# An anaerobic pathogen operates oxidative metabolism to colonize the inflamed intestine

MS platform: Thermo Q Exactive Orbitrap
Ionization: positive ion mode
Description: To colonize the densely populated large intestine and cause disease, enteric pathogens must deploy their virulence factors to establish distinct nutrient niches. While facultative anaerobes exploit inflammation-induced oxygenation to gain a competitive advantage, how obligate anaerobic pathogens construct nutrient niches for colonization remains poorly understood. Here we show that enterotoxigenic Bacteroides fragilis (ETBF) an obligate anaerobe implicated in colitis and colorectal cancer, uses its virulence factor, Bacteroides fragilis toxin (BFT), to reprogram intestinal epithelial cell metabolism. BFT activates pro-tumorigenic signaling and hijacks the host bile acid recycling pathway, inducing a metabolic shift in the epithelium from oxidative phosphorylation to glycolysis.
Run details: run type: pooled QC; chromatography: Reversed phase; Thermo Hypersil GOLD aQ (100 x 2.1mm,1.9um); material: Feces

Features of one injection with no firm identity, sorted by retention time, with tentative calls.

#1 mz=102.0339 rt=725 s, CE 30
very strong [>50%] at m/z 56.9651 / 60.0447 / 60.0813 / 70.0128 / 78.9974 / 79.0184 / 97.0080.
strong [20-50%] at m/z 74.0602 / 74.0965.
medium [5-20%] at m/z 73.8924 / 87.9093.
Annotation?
Not annotated. The spectrum may be mixed.

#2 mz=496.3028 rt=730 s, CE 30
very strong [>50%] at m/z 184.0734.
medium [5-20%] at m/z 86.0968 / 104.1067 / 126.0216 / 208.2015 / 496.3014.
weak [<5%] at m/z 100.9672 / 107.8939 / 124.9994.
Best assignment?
Fragments with one fitting formula: 104.1067 C5H14NO+, 86.0968 C5H12N+.

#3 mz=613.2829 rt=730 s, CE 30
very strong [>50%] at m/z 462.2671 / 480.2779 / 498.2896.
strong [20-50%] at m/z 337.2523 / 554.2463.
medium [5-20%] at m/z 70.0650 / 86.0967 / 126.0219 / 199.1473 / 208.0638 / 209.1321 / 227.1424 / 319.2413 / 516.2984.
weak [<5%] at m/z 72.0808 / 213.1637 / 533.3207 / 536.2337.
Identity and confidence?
The ion is C26H49N2O10S2+.

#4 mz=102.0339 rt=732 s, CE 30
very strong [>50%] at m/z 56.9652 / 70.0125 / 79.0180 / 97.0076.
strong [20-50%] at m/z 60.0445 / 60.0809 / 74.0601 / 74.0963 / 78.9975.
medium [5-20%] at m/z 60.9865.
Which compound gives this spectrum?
Not annotated. The spectrum may be mixed.

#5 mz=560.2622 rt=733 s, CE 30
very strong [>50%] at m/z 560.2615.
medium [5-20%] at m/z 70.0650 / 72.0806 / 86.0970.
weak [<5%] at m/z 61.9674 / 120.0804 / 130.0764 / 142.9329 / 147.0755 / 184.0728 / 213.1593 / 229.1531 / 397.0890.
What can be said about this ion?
Fragments with one fitting formula: 120.0804 C8H10N+, 86.0970 C5H12N+, 72.0806 C4H10N+, 70.0650 C4H8N+. Often a marker: 120.0804 (phenylalanine immonium), 70.0650 (proline immonium); isomers are possible.

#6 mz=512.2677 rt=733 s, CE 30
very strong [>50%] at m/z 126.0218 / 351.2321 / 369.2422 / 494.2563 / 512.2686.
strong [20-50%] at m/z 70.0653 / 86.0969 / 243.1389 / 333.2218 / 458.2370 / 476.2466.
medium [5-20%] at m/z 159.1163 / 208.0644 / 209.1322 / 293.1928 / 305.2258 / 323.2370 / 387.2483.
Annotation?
Ion C26H42NO7S+, likely [M+H]+ of C26H41NO7S; structure open. (p = 0.78).
Peak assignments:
70.0653 C4H8N+
86.0969 C5H12N+
126.0218 C2H8NO3S+
159.1163 C12H15+
208.0644 C7H14NO4S+
209.1322 C16H17+
243.1389 C16H19O2+
293.1928 C18H29OS+
305.2258 C23H29+
323.2370 C23H31O+
333.2218 C24H29O+
351.2321 C24H31O2+
369.2422 C24H33O3+
458.2370 C26H36NO4S+ (loss of 3 H2O)
476.2466 C26H38NO5S+ (loss of 2 H2O)
494.2563 C26H40NO6S+ (loss of H2O)
512.2686 C26H42NO7S+ (precursor)

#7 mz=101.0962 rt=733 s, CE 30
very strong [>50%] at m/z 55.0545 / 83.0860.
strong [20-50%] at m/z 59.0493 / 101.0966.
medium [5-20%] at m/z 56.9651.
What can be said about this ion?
Ion C6H13O+, likely [M+H]+ of C6H12O; structure open. (p = 0.72).
Peak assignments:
55.0545 C4H7+ (loss of C2H6O)
59.0493 C3H7O+ (loss of C3H6)
83.0860 C6H11+ (loss of H2O)
101.0966 C6H13O+ (precursor)

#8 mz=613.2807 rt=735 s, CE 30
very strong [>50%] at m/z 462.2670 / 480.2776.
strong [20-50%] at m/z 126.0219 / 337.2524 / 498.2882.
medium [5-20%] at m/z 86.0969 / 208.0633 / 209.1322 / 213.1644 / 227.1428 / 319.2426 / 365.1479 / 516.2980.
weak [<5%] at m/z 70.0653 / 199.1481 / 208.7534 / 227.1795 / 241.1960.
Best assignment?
The ion is C26H49N2O10S2+.

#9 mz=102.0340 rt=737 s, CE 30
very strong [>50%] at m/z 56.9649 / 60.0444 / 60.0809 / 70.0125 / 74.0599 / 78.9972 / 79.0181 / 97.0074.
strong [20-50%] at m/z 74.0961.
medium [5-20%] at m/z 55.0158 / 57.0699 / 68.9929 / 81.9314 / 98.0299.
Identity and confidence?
No annotation. The spectrum may be mixed.

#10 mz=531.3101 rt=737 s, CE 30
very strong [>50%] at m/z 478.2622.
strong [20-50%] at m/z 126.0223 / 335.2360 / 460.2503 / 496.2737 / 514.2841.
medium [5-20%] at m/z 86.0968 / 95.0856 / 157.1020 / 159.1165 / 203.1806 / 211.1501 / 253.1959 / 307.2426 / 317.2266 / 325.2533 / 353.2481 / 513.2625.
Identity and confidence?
[M+NH4]+ of C26H43NO7S; best candidate, uncertain: CC(C=CC(=O)NCCS(=O)(=O)O)C1CCC2C3C(O)C(O)C4CC(O)CCC4(C)C3CCC12C. (p = 0.57).
Chance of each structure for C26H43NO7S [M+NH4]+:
CC(C=CC(=O)NCCS(=O)(=O)O)C1CCC2C3C(O)C(O)C4CC(O)CCC4(C)C3CCC12C: 57%
other: 43%
Peak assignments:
86.0968 C5H12N+
95.0856 C7H11+
126.0223 C2H8NO3S+
157.1020 C12H13+
159.1165 C12H15+
203.1806 C15H23+
253.1959 C19H25+
325.2533 C23H33O+
335.2360 C16H35N2O3S+
460.2503 C26H38NO4S+ (loss of H9NO3)
478.2622 C26H40NO5S+ (loss of 2 H2O + NH3)
496.2737 C26H42NO6S+ (loss of H2O + NH3)
514.2841 C26H44NO7S+ (loss of NH3)

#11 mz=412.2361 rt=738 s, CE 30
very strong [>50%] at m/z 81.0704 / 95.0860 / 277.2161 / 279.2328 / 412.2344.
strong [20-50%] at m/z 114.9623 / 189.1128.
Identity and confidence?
Tentative composition C18H38NO7S+. This scan alone may not settle the call. The spectrum may be mixed.

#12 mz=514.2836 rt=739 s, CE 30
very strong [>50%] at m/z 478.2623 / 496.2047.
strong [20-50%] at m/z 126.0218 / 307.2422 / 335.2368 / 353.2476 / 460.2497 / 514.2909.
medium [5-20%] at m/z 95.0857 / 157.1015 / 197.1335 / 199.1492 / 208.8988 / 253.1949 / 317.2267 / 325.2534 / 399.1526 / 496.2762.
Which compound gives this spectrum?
[M+H]+ of C26H43NO7S; a weak lead is CC(C=CC(=O)NCCS(=O)(=O)O)C1CCC2C3C(O)C(O)C4CC(O)CCC4(C)C3CCC12C or something close to it. (p = 0.50).
Peak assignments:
95.0857 C7H11+
126.0218 C2H8NO3S+
157.1015 C12H13+
197.1335 C15H17+
199.1492 C15H19+
253.1949 C19H25+
307.2422 C23H31+
317.2267 C24H29+
325.2534 C23H33O+
335.2368 C24H31O+
353.2476 C24H33O2+
460.2497 C23H40O7S+•
478.2623 C26H40NO5S+ (loss of 2 H2O)

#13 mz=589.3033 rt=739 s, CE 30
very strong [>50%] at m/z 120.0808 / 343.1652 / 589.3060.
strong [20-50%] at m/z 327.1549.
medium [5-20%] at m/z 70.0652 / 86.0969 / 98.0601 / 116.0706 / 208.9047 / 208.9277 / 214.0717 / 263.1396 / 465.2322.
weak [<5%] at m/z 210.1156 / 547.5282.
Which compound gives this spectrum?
[M+H]+ of C33H40N4O6; best candidate, uncertain: C=CC1=C(C)C(CC2=NC(=Cc3[nH]c(CC4NC(=O)C(C)=C4CC)c(C)c3CCC(=O)O)C(CCC(=O)O)=C2C)NC1=O. Class: Tetrapyrroles and derivatives. This scan alone may not settle the call. (p = 0.57).
Chance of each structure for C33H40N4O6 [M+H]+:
C=CC1=C(C)C(CC2=NC(=Cc3[nH]c(CC4NC(=O)C(C)=C4CC)c(C)c3CCC(=O)O)C(CCC(=O)O)=C2C)NC1=O: 57%
other: 43%
Peak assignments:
70.0652 C4H8N+
86.0969 C5H12N+
98.0601 C5H8NO+
116.0706 C5H10NO2+
120.0808 C8H10N+
214.0717 C9H12NO5+
263.1396 C14H19N2O3+
327.1549 C15H23N2O6+
343.1652 C19H23N2O4+
589.3060 C33H41N4O6+ (precursor)

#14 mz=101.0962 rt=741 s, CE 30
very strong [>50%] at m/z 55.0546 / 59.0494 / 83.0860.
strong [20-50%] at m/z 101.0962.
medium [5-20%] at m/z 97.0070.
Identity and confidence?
Ion C6H13O+, likely [M+H]+ of C6H12O; structure open. (p = 0.73).
Peak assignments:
55.0546 C4H7+ (loss of C2H6O)
59.0494 C3H7O+ (loss of C3H6)
83.0860 C6H11+ (loss of H2O)
101.0962 C6H13O+ (precursor)

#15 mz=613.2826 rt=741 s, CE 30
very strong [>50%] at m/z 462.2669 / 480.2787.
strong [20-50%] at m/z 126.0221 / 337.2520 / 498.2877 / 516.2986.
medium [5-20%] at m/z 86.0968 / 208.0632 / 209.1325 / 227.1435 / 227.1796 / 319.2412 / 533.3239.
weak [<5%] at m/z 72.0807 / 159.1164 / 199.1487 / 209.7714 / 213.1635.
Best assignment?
The ion is C26H49N2O10S2+. Class: Steroids and steroid derivatives. (p = 0.99).
Peak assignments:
72.0807 C4H10N+
86.0968 C5H12N+
126.0221 C2H8NO3S+
159.1164 C12H15+
199.1487 C15H19+
213.1635 C16H21+
227.1435 C16H19O+
227.1796 C17H23+
516.2986 C26H46NO7S+ (loss of H3NO3S)

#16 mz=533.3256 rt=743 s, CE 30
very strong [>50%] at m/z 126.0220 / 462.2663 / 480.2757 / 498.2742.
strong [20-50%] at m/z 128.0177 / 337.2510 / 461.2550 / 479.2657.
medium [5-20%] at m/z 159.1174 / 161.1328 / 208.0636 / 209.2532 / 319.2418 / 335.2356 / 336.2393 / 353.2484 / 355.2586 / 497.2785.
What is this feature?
The ion is C26H49N2O7S+.

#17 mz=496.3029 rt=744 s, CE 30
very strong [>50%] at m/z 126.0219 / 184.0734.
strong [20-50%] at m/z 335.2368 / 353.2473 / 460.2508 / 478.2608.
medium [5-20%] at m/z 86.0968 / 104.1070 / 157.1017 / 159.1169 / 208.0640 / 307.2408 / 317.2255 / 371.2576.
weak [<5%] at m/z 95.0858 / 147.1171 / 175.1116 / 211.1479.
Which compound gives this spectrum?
Ion C23H47NO8P+, likely [M+H]+ of C23H46NO8P; structure open. The spectrum may be mixed.

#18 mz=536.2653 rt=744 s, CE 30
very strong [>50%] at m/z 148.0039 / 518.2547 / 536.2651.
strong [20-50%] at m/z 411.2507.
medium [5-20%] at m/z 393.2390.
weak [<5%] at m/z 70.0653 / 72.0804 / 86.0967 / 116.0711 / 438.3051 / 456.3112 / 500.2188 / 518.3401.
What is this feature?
[M+Na]+ of C26H43NO7S; a weak lead is CC(CCC(=O)NCCS(=O)(=O)O)C1CCC2C3C(O)CC4CC(O)CCC4(C)C3CC(=O)C12C or something close to it. (p = 0.63).
Peak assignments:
411.2507 C24H36NaO4+
518.2547 C26H41NNaO6S+ (loss of H2O)
536.2651 C26H43NNaO7S+ (precursor)

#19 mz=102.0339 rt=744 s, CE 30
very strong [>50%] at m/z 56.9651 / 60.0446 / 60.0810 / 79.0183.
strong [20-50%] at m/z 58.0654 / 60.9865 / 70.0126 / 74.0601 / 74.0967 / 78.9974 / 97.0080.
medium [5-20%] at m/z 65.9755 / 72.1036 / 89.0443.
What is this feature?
Unknown. The spectrum may be mixed.

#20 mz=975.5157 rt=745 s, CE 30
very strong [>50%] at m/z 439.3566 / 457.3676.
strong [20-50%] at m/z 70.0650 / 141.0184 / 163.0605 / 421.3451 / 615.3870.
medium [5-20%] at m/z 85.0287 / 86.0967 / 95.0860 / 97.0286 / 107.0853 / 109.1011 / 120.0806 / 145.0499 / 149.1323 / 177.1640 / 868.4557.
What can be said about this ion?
Fragments with one fitting formula: 163.0605 C6H11O5+, 149.1323 C11H17+, 145.0499 C6H9O4+, 141.0184 C6H5O4+, 120.0806 C8H10N+, 109.1011 C8H13+, 107.0853 C8H11+, 97.0286 C5H5O2+, 95.0860 C7H11+, 86.0967 C5H12N+, 85.0287 C4H5O2+, 70.0650 C4H8N+. Often a marker: 163.0605 (hexose oxonium), 86.0967 (leucine or isoleucine immonium), 70.0650 (proline immonium); isomers are possible.

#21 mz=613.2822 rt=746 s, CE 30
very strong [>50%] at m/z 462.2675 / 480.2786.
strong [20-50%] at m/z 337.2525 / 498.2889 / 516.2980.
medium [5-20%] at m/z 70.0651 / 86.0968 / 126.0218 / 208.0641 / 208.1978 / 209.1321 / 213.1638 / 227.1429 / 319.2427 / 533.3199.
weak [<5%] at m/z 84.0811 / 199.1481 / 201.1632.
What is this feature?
The ion is C26H49N2O10S2+.

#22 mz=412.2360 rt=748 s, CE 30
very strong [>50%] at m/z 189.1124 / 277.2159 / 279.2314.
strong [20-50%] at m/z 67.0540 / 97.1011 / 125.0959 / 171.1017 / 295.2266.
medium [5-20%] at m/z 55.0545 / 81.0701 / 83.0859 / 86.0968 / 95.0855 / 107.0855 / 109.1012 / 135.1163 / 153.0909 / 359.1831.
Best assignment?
Tentative composition C18H38NO7S+. (p = 0.72).
Peak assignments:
55.0545 C4H7+
67.0540 C5H7+
81.0701 C6H9+
83.0859 C6H11+
95.0855 C7H11+
97.1011 C7H13+
107.0855 C8H11+
109.1012 C8H13+
125.0959 C8H13O+
135.1163 C10H15+
153.0909 C9H13O2+
171.1017 C9H15O3+
189.1124 C9H17O4+

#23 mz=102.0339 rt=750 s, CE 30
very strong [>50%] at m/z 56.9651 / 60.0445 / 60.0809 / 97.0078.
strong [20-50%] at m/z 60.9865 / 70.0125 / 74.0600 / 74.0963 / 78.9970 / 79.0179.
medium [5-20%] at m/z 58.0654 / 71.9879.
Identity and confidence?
Unassigned. The spectrum may be mixed.

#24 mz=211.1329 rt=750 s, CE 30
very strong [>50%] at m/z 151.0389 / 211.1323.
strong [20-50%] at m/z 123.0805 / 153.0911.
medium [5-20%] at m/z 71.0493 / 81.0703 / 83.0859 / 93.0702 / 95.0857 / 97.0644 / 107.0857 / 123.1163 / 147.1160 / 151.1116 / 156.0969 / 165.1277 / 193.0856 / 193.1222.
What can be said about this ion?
Ion C12H19O3+, likely [M+H]+ of C12H18O3; structure open. (p = 0.75).
Peak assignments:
71.0493 C4H7O+
81.0703 C6H9+
83.0859 C6H11+
93.0702 C7H9+
95.0857 C7H11+
97.0644 C6H9O+
107.0857 C8H11+
123.0805 C8H11O+ (loss of C4H8O2)
123.1163 C9H15+ (loss of C3H4O3)
147.1160 C11H15+ (loss of CH2O2 + H2O)
151.1116 C10H15O+ (loss of C2H4O2)
153.0911 C9H13O2+ (loss of C3H6O)
165.1277 C11H17O+ (loss of CH2O2)
193.1222 C12H17O2+ (loss of H2O)
211.1323 C12H19O3+ (precursor)

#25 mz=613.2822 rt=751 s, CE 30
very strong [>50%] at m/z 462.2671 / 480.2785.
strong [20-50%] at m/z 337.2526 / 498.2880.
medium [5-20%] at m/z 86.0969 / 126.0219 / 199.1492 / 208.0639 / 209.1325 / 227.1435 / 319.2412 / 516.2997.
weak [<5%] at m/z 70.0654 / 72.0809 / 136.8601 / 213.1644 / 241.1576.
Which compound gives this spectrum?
The ion is C26H49N2O10S2+.
